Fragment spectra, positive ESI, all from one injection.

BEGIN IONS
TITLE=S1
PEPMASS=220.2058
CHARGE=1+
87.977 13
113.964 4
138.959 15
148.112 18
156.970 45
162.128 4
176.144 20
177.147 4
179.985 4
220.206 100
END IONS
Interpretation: Composition C15H26N+; not identified further. It comes off at 11.8 min.

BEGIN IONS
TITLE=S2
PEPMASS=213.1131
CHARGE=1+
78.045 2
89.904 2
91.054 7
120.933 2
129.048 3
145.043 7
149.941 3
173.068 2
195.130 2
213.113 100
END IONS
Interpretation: Tentative composition C12H13N4+. This scan alone may not settle the call. It comes off at 11.8 min.

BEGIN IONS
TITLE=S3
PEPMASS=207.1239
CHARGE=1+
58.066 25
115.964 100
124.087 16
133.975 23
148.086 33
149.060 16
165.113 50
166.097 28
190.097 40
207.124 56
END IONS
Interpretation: Tentative composition C10H15N4O+. It comes off at 11.8 min.
Assigned peaks: 58.066 C3H8N+; 124.087 C6H10N3+ (loss of C4H5NO); 148.086 C8H10N3+ (loss of C2H5NO); 165.113 C8H13N4+ (loss of C2H2O); 166.097 C8H12N3O+ (loss of C2H3N); 190.097 C10H12N3O+ (loss of NH3); 207.124 precursor

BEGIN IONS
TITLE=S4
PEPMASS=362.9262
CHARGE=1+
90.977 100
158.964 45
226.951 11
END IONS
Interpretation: Probably not a sample metabolite as such: salt cluster ion, C5H5O10Na6+. It comes off at 11.8 min.

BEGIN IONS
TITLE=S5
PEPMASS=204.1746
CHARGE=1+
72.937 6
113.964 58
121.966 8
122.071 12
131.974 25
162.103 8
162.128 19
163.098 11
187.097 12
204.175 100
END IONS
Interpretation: Tentative composition C14H22N+. This scan alone may not settle the call. It comes off at 11.8 min.

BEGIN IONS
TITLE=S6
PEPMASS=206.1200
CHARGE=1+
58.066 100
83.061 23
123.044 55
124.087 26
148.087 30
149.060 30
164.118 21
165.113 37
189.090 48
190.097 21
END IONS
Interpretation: Small ions: 58.066 C3H8N+. Formula: undetermined. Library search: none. It comes off at 11.8 min.

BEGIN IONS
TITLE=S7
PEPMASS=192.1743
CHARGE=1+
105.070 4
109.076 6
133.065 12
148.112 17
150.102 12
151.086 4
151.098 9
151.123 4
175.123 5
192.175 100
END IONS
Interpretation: Composition C13H22N+; not identified further. This scan alone may not settle the call. It comes off at 11.8 min.

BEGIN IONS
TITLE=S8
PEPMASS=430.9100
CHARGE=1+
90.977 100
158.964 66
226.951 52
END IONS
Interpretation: Likely inorganic or metal-containing ion. It comes off at 11.8 min.

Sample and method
Species: Rattus
Instrument: Q Exactive
Preparation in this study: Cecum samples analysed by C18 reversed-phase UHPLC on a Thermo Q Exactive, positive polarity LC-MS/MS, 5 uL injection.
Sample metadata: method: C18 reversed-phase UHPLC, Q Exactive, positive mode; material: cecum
Project: SEED - Rat Cecum
